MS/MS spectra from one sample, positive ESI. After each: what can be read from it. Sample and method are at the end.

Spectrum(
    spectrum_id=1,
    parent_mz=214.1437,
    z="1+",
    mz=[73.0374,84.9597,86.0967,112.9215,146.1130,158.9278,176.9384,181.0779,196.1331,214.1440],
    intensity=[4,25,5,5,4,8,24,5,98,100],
    ann=["","","C5H12N+ loss of C6H8O3","","","","","","C11H18NO2+ loss of H2O","C11H20NO3+ precursor"]
)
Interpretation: Likely formula C11H19NO3 ([M+H]+, ion C11H20NO3+). A better scan would help confirm this. (p = 0.77). Retention 2.6 min.

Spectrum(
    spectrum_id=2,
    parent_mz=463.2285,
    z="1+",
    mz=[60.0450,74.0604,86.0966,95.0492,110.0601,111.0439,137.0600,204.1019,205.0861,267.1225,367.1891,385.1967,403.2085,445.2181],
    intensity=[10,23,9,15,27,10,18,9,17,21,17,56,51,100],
    ann=["C2H6NO+","C3H8NO+","C5H12N+","C6H7O+","C6H8NO+","C6H7O2+","C8H9O2+","C12H14NO2+","C12H13O3+","C14H19O5+ loss of C6H16N2O5","","C18H29N2O7+ loss of C2H6O3","C18H31N2O8+ loss of C2H4O2","C20H33N2O9+ loss of H2O"]
)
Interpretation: Tentative composition C20H35N2O10+. (p = 0.69). Retention 2.7 min.

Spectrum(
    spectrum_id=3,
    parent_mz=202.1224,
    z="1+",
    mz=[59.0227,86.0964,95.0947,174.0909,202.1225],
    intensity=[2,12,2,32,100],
    ann=["","C5H12N+ loss of C8H4O","","C11H12NO+ loss of C2H4","C13H16NO+ precursor"]
)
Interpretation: Likely formula C13H15NO ([M+H]+, ion C13H16NO+). (p = 0.89). Retention 3.0 min.
Structure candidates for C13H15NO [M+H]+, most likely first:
  6-ethoxy-2,4-dimethylquinoline, CCOc1ccc2nc(C)cc(C)c2c1 (22%)
  3-ethoxy-1,8-dimethylisoquinoline, CCOc1cc2cccc(C)c2c(C)n1 (7%)
  2-ethoxy-4,8-dimethylquinoline, CCOc1cc(C)c2cccc(C)c2n1 (4%)
  not listed (67%)

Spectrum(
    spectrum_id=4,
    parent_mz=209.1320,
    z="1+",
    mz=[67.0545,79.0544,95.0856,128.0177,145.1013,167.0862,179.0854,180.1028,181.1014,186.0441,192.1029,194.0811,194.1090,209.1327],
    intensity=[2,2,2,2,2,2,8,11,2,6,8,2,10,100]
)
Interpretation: Ion formula C16H17+; adduct and structure open. A better scan would help confirm this. Retention 3.6 min.

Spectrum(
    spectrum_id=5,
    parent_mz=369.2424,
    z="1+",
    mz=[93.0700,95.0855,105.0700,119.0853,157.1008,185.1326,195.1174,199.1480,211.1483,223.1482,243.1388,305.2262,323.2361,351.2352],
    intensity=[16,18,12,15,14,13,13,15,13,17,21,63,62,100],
    ann=["C7H9+","C7H11+","C8H9+","C9H11+","C12H13+","C14H17+ loss of C10H16O3","C15H15+ loss of C9H18O3","C15H19+ loss of C9H14O3","C16H19+ loss of C8H14O3","C17H19+ loss of C7H14O3","C16H19O2+ loss of C8H14O","C23H29+ loss of CH2O2 + H2O","C23H31O+ loss of CH2O2",""]
)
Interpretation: Likely formula C24H36O5 ([M+H-2H2O]+, ion C24H33O3+). (p = 0.78). Retention 3.8 min.

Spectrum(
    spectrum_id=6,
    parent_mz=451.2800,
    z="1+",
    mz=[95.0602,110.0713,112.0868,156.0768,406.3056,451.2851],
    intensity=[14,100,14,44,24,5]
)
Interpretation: Tentative composition C24H39N2O6+. This ion alone may not settle the call. Retention 4.0 min.

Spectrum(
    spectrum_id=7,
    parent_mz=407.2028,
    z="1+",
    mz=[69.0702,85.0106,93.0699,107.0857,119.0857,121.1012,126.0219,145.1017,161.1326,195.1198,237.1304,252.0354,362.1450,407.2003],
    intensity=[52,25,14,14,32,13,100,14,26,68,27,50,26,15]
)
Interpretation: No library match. No confident formula. Mass differences fit C2H7N to 362.1450. Small ions: 161.1326 C12H17+, 145.1017 C11H13+, 121.1012 C9H13+, 119.0857 C9H11+, 107.0857 C8H11+, 93.0699 C7H9+, 69.0702 C5H9+. Retention 4.5 min.

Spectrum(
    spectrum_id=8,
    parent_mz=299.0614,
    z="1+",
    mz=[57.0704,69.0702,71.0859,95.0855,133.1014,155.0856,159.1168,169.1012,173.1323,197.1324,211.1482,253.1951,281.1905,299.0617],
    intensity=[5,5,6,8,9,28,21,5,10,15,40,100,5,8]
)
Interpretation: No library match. No confident formula. Small ions: 95.0855 C7H11+, 71.0859 C5H11+, 57.0704 C4H9+. Retention 5.9 min.

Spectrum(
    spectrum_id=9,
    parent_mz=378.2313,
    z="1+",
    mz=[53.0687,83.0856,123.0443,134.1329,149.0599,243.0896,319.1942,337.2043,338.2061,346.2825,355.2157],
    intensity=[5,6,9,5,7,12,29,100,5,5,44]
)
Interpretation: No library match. No confident formula. Small ions: 123.0443 C7H7O2+, 83.0856 C6H11+. Retention 6.6 min.

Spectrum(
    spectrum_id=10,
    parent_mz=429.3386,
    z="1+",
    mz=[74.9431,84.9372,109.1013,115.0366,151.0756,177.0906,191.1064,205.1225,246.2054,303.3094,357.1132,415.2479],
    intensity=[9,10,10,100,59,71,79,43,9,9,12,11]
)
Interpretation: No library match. No confident formula. Small ions: 151.0756 C9H11O2+, 109.1013 C8H13+. Retention 6.8 min.

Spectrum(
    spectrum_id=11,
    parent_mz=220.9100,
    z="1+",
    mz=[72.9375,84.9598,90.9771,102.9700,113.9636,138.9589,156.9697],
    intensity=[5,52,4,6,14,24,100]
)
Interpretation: Likely inorganic or metal-containing ion. (p = 0.80). Retention 12.1 min.

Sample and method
Sample origin: Mus musculus
MS platform: Q Exactive
Study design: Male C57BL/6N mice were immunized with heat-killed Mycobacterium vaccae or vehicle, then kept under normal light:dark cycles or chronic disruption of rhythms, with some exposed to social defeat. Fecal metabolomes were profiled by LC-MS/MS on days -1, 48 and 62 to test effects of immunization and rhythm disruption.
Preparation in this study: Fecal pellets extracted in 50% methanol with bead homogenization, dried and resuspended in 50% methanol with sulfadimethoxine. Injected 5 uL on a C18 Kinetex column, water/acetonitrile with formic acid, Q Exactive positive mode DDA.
Sample: material: feces; treatment: vehicle (borate-buffered saline); social defeat: SD; latitude and longitude as deposited: 40.10 N, 107.25 W; method: C18 reverse phase, positive mode, Q Exactive; time: day -1; strain: C57BL/6N; setting: normal light:dark cycle
Dataset: ONR Primary - Stool
Accession: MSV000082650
